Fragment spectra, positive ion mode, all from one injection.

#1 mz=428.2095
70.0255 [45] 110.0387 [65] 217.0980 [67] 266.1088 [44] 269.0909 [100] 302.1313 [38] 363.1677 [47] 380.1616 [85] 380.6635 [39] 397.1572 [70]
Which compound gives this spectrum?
Probably not a sample metabolite as such: calcium adduct ion, CaC17H39NO6Cl+. (p = 0.59). Retention time: 137 s.

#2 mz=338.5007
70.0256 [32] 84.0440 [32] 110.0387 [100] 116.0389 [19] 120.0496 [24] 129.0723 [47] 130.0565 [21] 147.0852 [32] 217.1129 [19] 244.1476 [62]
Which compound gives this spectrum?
By mass alone: 84.0440 C4H6NO+. Often a marker: 84.0440 (glutamate or glutamine fragment); isomers are possible. Retention time: 139 s.

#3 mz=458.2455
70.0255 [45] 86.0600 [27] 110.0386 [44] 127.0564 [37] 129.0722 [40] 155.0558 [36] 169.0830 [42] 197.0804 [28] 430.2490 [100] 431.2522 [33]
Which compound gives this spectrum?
Neutral losses: CO to 430.2490. By mass alone: 86.0600 C4H8NO+. Retention time: 141 s.

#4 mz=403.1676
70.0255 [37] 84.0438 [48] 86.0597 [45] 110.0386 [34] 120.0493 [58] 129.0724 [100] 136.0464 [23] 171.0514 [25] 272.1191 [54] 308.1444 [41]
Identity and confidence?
By mass alone: 86.0597 C4H8NO+, 84.0438 C4H6NO+. Often a marker: 84.0438 (glutamate or glutamine fragment); isomers are possible. Retention time: 145 s.

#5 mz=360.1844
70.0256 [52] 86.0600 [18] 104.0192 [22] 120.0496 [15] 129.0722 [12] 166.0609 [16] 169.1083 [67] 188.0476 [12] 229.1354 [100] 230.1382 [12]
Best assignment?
By mass alone: 169.1083 C7H13N4O+, 86.0600 C4H8NO+. Retention time: 150 s.

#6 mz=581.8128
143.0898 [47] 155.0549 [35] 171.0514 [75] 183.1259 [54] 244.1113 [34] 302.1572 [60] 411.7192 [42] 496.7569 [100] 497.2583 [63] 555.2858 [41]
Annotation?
Unassigned. Retention time: 151 s.

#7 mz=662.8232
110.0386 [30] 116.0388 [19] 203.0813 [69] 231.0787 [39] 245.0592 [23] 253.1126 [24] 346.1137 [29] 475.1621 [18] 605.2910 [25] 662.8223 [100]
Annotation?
No confident match or formula. Retention time: 152 s.

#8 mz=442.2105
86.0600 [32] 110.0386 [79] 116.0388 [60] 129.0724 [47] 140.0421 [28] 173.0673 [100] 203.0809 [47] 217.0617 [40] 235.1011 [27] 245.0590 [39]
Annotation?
By mass alone: 86.0600 C4H8NO+. Retention time: 152 s.

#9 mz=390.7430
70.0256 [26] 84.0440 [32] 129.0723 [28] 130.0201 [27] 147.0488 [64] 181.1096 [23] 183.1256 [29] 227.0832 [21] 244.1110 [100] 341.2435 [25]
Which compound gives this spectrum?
By mass alone: 84.0440 C4H6NO+. Often a marker: 84.0440 (glutamate or glutamine fragment); isomers are possible. Retention time: 153 s.

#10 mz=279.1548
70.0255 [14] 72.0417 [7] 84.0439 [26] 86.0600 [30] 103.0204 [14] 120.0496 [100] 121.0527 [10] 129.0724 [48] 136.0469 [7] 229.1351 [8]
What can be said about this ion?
By mass alone: 86.0600 C4H8NO+, 84.0439 C4H6NO+. Often a marker: 84.0439 (glutamate or glutamine fragment); isomers are possible. Retention time: 154 s.

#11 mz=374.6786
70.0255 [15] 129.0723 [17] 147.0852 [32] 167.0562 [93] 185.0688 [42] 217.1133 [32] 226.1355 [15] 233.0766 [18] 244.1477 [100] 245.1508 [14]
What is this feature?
No annotation. Retention time: 155 s.

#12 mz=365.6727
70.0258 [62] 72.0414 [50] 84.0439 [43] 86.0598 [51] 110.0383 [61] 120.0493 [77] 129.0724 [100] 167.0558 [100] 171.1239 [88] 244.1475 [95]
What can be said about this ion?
By mass alone: 86.0598 C4H8NO+, 84.0439 C4H6NO+. Often a marker: 84.0439 (glutamate or glutamine fragment); isomers are possible. Retention time: 156 s.

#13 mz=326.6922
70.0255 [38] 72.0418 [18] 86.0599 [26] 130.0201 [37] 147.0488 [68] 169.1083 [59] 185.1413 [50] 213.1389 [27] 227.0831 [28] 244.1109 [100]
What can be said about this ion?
By mass alone: 86.0599 C4H8NO+. Retention time: 161 s.

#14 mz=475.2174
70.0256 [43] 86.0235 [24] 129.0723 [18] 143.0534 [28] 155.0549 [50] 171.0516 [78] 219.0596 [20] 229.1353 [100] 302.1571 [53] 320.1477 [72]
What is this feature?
By mass alone: 86.0235 C3H4NO2+. Retention time: 165 s.

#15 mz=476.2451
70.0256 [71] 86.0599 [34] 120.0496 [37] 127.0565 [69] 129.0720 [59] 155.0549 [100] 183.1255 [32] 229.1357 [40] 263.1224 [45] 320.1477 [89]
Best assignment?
By mass alone: 86.0599 C4H8NO+. Retention time: 167 s.

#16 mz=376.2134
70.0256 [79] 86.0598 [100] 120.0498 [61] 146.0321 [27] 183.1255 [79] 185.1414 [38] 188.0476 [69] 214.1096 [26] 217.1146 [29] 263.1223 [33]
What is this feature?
By mass alone: 86.0598 C4H8NO+. Retention time: 167 s.

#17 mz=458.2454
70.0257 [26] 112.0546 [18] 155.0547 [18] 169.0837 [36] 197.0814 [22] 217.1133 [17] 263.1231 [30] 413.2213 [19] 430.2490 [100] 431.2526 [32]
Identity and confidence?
Neutral losses: CO to 430.2490, CH3NO to 413.2213. Retention time: 168 s.

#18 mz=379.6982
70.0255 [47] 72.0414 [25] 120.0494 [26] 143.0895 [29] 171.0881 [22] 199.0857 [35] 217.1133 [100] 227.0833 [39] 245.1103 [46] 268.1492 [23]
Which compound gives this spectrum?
No annotation. Retention time: 184 s.

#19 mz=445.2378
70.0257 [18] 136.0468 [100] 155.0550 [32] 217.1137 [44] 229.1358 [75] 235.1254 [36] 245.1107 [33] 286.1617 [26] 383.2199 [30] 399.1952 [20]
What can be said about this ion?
Probably not a sample metabolite as such: magnesium adduct ion, MgC17H38N2O8Na+. (p = 0.53). Retention time: 199 s.

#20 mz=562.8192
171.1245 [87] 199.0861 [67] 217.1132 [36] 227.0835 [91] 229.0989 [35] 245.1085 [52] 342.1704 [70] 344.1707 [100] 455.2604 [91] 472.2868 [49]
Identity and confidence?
Unassigned. Retention time: 203 s.

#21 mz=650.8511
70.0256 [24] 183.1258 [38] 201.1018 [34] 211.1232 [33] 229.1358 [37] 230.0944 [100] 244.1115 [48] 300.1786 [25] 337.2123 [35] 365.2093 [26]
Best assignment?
Unknown. Retention time: 205 s.

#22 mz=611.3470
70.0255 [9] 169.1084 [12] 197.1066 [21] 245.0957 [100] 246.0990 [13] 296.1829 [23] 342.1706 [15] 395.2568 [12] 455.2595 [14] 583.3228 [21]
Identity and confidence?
By mass alone: 169.1084 C7H13N4O+. Retention time: 206 s.

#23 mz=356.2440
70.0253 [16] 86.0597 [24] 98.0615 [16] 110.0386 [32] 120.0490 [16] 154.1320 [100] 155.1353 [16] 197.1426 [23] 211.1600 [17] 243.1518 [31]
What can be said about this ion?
By mass alone: 86.0597 C4H8NO+. Retention time: 208 s.

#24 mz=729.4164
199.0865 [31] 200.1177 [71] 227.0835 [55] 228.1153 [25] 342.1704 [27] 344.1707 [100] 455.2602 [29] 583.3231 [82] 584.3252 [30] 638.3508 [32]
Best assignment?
Neutral losses: C3H9NO2 to 638.3508. Retention time: 226 s.

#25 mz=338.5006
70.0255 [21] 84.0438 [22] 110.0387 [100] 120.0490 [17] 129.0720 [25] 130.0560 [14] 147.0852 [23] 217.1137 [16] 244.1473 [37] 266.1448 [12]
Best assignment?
By mass alone: 84.0438 C4H6NO+. Often a marker: 84.0438 (glutamate or glutamine fragment); isomers are possible. Retention time: 232 s.

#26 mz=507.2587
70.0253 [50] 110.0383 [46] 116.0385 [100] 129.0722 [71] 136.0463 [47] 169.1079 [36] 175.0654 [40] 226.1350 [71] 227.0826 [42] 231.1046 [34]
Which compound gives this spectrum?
By mass alone: 169.1079 C7H13N4O+. Retention time: 235 s.

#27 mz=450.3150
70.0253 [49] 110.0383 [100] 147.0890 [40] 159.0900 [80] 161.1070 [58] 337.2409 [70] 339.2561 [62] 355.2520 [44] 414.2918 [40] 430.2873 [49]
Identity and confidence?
Neutral losses: 2 H2O to 414.2918. By mass alone: 161.1070 C10H13N2+. Retention time: 235 s.

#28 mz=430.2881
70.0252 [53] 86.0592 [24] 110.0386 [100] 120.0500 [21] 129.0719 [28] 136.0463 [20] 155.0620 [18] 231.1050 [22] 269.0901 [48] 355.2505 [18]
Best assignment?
By mass alone: 86.0592 C4H8NO+. Retention time: 242 s.

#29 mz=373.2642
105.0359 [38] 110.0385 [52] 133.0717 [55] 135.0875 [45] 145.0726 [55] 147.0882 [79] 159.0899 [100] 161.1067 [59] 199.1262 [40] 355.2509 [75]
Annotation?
By mass alone: 161.1067 C10H13N2+. Retention time: 246 s.

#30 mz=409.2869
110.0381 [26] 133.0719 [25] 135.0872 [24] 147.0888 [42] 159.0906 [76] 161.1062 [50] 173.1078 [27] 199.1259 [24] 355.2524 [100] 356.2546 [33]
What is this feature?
No annotation. Retention time: 246 s.

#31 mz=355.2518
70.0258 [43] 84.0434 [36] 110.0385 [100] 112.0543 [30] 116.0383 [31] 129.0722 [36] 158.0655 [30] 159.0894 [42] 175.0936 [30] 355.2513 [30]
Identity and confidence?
No annotation. Retention time: 246 s.

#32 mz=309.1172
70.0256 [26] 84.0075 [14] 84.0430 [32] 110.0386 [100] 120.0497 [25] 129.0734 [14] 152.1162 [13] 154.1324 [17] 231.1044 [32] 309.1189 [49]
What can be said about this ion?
By mass alone: 84.0075 C3H2NO2+. Retention time: 249 s.

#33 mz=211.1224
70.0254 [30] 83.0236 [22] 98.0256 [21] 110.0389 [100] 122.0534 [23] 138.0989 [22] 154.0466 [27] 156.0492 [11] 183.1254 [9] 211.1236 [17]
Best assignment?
No annotation. Retention time: 252 s.

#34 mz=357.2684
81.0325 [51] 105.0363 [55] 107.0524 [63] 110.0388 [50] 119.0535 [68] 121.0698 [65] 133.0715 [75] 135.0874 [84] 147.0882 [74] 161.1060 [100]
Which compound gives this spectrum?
No confident match or formula. Retention time: 257 s.

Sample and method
Organism or sample type: Paenibacillus
Instrument: impact HD
Study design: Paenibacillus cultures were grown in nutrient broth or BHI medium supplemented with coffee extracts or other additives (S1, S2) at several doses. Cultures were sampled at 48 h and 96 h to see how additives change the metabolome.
Run details: material: bacterial culture extract; time: 48 h; medium: BHI
Data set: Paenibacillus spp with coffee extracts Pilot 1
Keywords: Paenibacillus, Coffee
